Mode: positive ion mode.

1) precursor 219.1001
high (>30%): [145.1007 [C11H13+ (loss of C2H2O3)] 155.0856 [C12H11+ (loss of CH2O2 + H2O)] 163.0751 [C10H11O2+ (loss of C3H4O)] 173.0956 [C12H13O+ (loss of CH2O2)]]
mid (10-30%): [107.0487 [C7H7O+] 117.0697 [C9H9+] 191.1054 [C12H15O2+ (loss of CO)] 219.1006 [C13H15O3+ precursor]]
low (<10%): [43.0183 [C2H3O+] 91.0539 [C7H7+] 119.0857 [C9H11+] 131.0857 [C10H11+ (loss of C3H4O3)] 145.0639 [C10H9O+ (loss of C3H6O2)] 146.0728]
Annotation: Ion formula C13H15O3+; adduct and structure open. Estimated probability 1.00.
Candidates for C13H16O4 [M+H-H2O]+, with the chance of each: Ibuprofen carboxy acid, CC(Cc1ccc(C(C)C(=O)O)cc1)C(=O)O (30%); none of these (70%)

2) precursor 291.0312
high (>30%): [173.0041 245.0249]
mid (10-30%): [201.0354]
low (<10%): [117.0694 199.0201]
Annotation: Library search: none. No confident formula. Precursor loses CH2O2 to 245.0249. Low-mass fragments fit 117.0694 C9H9+.

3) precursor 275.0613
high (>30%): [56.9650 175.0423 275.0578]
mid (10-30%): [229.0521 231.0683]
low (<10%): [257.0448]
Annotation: Likely calcium adduct ion: CaC13H16N2Cl+. Estimated probability 0.62.

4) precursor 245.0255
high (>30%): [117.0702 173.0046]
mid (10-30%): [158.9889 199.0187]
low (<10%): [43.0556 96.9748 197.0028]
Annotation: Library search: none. Formula candidates: C13H9O3S+ 0.16. Precursor loses CH2O2 to 199.0187.

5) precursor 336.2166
high (>30%): [85.0287 [C4H5O2+]]
mid (10-30%): [100.1120 [C6H14N+] 147.1166 [C11H15+] 277.1425 [C16H21O4+ (loss of C3H9N)] 336.2150 [C19H30NO4+ precursor]]
low (<10%): [55.0544 [C4H7+] 60.0807 [C3H10N+] 83.0859 [C6H11+] 105.0692 [C8H9+] 111.0429 [C6H7O2+] 119.0852 [C9H11+] 144.1009 [C7H14NO2+] 157.0477 175.1119 [C12H15O+]]
Annotation: A weak lead: CAR 12:4, C19H29NO4, [M+H]+. Estimated probability 0.63.

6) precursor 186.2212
high (>30%): [57.0698 [C4H9+] 130.1589 [C8H20N+ (loss of C4H8)] 186.2209 [C12H28N+ precursor]]
mid (10-30%): [41.0396 74.0964 [C4H12N+] 138.9803]
low (<10%): [72.0799 [C4H10N+] 84.0439 98.0563 113.9602 125.8687 128.1437 [C8H18N+ (loss of C4H10)] 138.9444 140.9085 142.0726 154.9629]
Annotation: Ion formula probably C12H28N+. This spectrum alone may not be enough to confirm it. Estimated probability 0.84.

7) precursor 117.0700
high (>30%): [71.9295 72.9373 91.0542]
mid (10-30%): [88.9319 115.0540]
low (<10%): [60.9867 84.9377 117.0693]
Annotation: Ion formula probably C9H9+. This spectrum alone may not be enough to confirm it. Some main peaks are unassigned, so the spectrum may be mixed.

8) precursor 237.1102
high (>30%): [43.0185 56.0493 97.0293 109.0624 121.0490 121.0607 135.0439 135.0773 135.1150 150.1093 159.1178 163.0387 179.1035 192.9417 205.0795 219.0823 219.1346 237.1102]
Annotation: Ion formula probably C11H18NaO4+. This spectrum alone may not be enough to confirm it.

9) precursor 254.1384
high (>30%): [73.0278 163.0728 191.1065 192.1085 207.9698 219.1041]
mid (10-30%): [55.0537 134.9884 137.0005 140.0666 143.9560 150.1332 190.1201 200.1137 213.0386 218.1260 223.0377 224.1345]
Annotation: Ion formula probably C13H20NO4+. Some main peaks are unassigned, so the spectrum may be mixed.

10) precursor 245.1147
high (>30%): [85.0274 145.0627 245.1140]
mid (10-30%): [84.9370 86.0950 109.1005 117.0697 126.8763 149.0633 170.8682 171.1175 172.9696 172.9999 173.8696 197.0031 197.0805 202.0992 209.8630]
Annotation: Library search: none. No confident formula. Low-mass fragments fit 117.0697 C9H9+, 109.1005 C8H13+, 85.0274 C4H5O2+.

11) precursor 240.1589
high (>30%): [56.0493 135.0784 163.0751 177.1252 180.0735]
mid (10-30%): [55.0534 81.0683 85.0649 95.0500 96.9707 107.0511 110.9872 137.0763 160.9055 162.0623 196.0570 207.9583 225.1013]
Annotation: Ion formula probably C13H22NO3+. Some main peaks are unassigned, so the spectrum may be mixed.

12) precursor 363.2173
high (>30%): [163.1106 [C11H15O+] 363.2162 [C21H31O5+ precursor]]
mid (10-30%): [123.0791 171.1157 [C13H15+] 237.1503 267.1711 285.1826 309.1829 [C21H25O2+ (loss of 3 H2O)] 327.1976 345.2054 [C21H29O4+ (loss of H2O)]]
low (<10%): [133.1014 [C10H13+] 147.0794 [C10H11O+] 201.1235 223.1469 231.1349 268.1768 297.1884 346.2078]
Annotation: Ion formula probably C21H31O5+. Estimated probability 0.84.
Candidates for C21H30O5 [M+H]+, with the chance of each: Hydrocortisone, CC12CCC(=O)C=C1CCC1C2C(O)CC2(C)C1CCC2(O)C(=O)CO (28%); 18-hydroxycorticosterone, CC12CCC(=O)C=C1CCC1C2C(O)CC2(CO)C(C(=O)CO)CCC12 (15%); 17,19,21-Trihydroxypregn-4-ene-3,20-dione, CC12CCC3C(CCC4=CC(=O)CCC43CO)C1CCC2(O)C(=O)CO (7%); none of these (50%)

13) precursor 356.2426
high (>30%): [135.1166 [C10H15+] 153.1277 [C10H17O+] 356.2410 [C19H34NO5+ precursor]]
mid (10-30%): [60.0809 [C3H10N+] 71.0490 [C4H7O+] 81.0715 85.0282 [C4H5O2+] 93.0686 95.0855 [C7H11+] 97.0659]
low (<10%): [69.0691 [C5H9+] 77.0381 [C6H5+] 79.0535 [C6H7+] 99.0423 109.1007 [C8H13+] 126.0638 145.0488 [C6H9O4+] 197.0148]
Annotation: Ion C19H34NO5+, likely [M+H]+ of C19H33NO5; structure open. Estimated probability 0.90.

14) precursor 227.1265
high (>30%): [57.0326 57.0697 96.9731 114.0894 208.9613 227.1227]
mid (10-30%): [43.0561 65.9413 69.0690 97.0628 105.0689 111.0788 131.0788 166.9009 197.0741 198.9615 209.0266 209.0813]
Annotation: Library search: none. No confident formula. Low-mass fragments fit 105.0689 C8H9+, 69.0690 C5H9+, 57.0697 C4H9+, 57.0326 C3H5O+.

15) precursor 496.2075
high (>30%): [496.2060 [C26H30N3O7+ precursor]]
mid (10-30%): [70.0654 [C4H8N+] 468.2108 [C25H30N3O6+ (loss of CO)]]
low (<10%): [55.0555 72.0801 [C4H10N+] 82.0729 86.0939 159.0917 [C10H11N2+] 255.1105 [C12H17NO5+•] 285.1222 [C16H17N2O3+] 303.1334 [C16H19N2O4+] 315.1291 [C14H21NO7+•] 352.1809 [C24H22N3+] 422.2117 423.1039 450.2059 453.1725 478.1968 [C26H28N3O6+ (loss of H2O)]]
Annotation: Ion formula probably C26H30N3O7+. Estimated probability 0.63.

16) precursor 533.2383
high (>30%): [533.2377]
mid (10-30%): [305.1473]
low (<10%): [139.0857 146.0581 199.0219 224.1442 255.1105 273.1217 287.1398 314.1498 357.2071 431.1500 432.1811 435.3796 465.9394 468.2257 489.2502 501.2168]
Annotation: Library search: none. No confident formula. Precursor loses C6H8O6 to 357.2071.

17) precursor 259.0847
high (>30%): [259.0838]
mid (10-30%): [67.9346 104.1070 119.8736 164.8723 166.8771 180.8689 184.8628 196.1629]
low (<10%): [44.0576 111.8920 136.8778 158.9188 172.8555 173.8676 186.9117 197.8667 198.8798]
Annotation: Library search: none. No confident formula. Low-mass fragments fit 104.1070 C5H14NO+.

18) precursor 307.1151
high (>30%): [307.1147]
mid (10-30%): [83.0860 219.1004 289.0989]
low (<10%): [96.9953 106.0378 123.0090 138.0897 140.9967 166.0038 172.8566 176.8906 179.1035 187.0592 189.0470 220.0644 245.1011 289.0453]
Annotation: Ion formula probably C14H20NaO6+.

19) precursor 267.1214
high (>30%): [55.0181 [C3H3O+] 149.0950 [C10H13O+] 165.0538 [C9H9O3+] 189.0900 [C12H13O2+ (loss of C2H6O3)] 203.1060 [C13H15O2+ (loss of CH2O2 + H2O)] 207.1015 [C12H15O3+ (loss of C2H4O2)] 221.1165 [C13H17O3+ (loss of CH2O2)]]
mid (10-30%): [43.0179 [C2H3O+] 73.0284 [C3H5O2+] 81.0697 [C6H9+] 101.0235 [C4H5O3+] 107.0860 [C8H11+] 121.0651 [C8H9O+] 147.0785 153.0542 [C8H9O3+] 161.0946 185.0959 [C13H13O+ (loss of CH6O4)] 231.1011 [C14H15O3+ (loss of 2 H2O)]]
Annotation: Ion formula probably C14H19O5+. Estimated probability 0.79.

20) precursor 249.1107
high (>30%): [55.0545 [C4H7+] 153.0536 [C8H9O3+ (loss of C6H8O)]]
mid (10-30%): [55.0174 [C3H3O+] 81.0693 [C6H9+] 97.0277 [C5H5O2+] 109.0275 [C6H5O2+] 147.0782 149.0947 161.0586 [C10H9O2+ (loss of C4H8O2)] 165.0534 [C9H9O3+ (loss of C5H8O)] 175.1072 189.0879 193.0482 [C10H9O4+ (loss of C4H8)] 203.1038 207.0978]
low (<10%): [131.0852 [C10H11+] 143.0840 179.0662]
Annotation: Ion formula probably C14H17O4+. Estimated probability 0.86.

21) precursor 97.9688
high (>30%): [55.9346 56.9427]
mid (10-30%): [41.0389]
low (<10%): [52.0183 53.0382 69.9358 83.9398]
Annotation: Likely inorganic or metal-containing ion. Estimated probability 0.80.

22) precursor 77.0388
high (>30%): [46.9871 51.0230 [C4H3+ (loss of C2H2)] 77.0384 [C6H5+ precursor]]
low (<10%): [50.0136 51.2606]
Annotation: Ion formula probably C6H5+. Estimated probability 0.81.

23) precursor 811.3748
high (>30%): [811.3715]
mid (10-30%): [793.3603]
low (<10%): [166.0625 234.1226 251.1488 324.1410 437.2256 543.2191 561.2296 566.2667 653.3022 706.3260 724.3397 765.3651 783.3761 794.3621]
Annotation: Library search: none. No confident formula. Precursor loses H2O to 793.3603, CO to 783.3761.

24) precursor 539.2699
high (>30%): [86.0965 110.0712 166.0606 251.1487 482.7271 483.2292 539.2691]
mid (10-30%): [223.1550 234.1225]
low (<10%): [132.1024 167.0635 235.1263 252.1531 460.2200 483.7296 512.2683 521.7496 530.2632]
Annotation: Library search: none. No confident formula. Low-mass fragments fit 132.1024 C6H14NO2+, 86.0965 C5H12N+.

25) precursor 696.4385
high (>30%): [89.0600 [C4H9O2+ (piece *CCOCCO)] 133.0857 [C6H13O3+ (piece *CCOCCOCCO)] 177.1122 [C8H17O4+ (piece *CCOCCOCCOCCO)] 679.4082 [C30H63O16+ (loss of NH3)] 696.4361 [C30H66NO16+ precursor]]
mid (10-30%): [45.0341 [C2H5O+] 87.0440 [C4H7O2+] 221.1378 [C10H21O5+ (piece *CCOCCOCCOCCOCCO)] 309.1893 [C14H29O7+ (piece *CCOCCOCCOCCOCCOCCOCCO)] 680.4142]
low (<10%): [117.0910 [C6H13O2+] 131.0696 [C6H11O3+] 175.0958 [C8H15O4+] 219.1239 265.1641 [C12H25O6+ (piece *CCOCCOCCOCCOCCOCCO)] 272.1600 353.2152 [C16H33O8+ (piece *CCOCCOCCOCCOCCOCCOCCOCCO)] 635.3824 [C28H59O15+ (piece *OCCOCCOCCOCCOCCOCCOCCOCCOCCOCCOCCOCCOCCOCCO)]]
Annotation: [M+NH4]+ of C30H62O16, probably HO-PEG15-OH, OCCOCCOCCOCCOCCOCCOCCOCCOCCOCCOCCOCCOCCOCCOCCO. Estimated probability 0.74.
Candidates for C30H62O16 [M+NH4]+, with the chance of each: HO-PEG15-OH, OCCOCCOCCOCCOCCOCCOCCOCCOCCOCCOCCOCCOCCOCCOCCO (74%); none of these (26%)

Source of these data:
Organism or sample type: Homo sapiens
Mass spectrometer: 6545 Q-TOF LC/MS
Dataset: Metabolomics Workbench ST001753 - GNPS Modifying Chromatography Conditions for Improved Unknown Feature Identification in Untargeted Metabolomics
Tags: GNPS
Repository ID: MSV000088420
